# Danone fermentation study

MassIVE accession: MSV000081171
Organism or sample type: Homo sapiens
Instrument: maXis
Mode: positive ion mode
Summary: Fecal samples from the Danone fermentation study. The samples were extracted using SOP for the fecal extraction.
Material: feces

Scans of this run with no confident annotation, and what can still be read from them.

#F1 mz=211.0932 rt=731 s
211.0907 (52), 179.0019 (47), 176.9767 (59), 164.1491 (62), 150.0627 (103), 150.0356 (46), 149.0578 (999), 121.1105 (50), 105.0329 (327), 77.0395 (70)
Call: Best ion formula, uncertain: C9H16NaO4+. This scan alone may not settle the call. Estimated probability 0.73.

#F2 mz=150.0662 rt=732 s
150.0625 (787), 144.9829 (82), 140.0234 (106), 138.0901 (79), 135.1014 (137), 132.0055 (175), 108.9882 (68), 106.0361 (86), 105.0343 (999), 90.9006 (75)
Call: The ion is C7H8N3O+. This scan alone may not settle the call.

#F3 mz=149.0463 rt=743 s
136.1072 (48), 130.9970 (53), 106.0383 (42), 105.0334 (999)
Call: Best ion formula, uncertain: C6H5N4O+. This scan alone may not settle the call.

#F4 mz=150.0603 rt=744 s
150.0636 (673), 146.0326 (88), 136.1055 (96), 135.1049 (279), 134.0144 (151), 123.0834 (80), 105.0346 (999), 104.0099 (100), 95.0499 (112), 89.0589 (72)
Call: Best ion formula, uncertain: C7H10NaO2+. The selected precursor is its M+1 isotope peak.

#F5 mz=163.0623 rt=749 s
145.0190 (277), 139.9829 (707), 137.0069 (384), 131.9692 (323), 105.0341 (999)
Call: Best ion formula, uncertain: C7H7N4O+. This scan alone may not settle the call.

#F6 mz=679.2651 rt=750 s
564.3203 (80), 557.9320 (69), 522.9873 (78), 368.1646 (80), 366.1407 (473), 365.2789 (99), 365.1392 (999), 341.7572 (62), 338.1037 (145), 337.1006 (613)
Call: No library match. Candidate ion formulas, none certain: C39H39N2O9+ 0.09.

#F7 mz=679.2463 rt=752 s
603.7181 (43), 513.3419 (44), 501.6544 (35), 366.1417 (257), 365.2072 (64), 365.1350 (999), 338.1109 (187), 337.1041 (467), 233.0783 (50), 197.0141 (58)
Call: Best ion formula, uncertain: C35H35N8O5S+. This scan alone may not settle the call. Estimated probability 0.73.
Chance of each structure for C35H34N8O5S [M+H]+: [C-]#[N+]C(=Cc1cc2c(s1)-c1ccc(N(C)CCOC(=O)NCc3ccc(COc4nc(N)nc5nc[nH]c45)cc3)cc1C2(C)C)C(=O)OC 0.13; COC(=O)C(C#N)=Cc1cc2c(s1)-c1ccc(N(C)CCOC(=O)NCc3ccc(COc4nc(N)nc5nc[nH]c45)cc3)cc1C2(C)C 0.07; something else 0.80

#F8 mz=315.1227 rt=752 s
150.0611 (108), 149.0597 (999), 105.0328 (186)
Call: [M+H]+ of C18H18O5; probably Diethylene glycol dibenzoate, O=C(OCCOCCOC(=O)c1ccccc1)c1ccccc1 or a near isomer. Estimated probability 0.89.
Chance of each structure for C18H18O5 [M+H]+: Diethylene glycol dibenzoate, O=C(OCCOCCOC(=O)c1ccccc1)c1ccccc1 0.42; something else 0.58
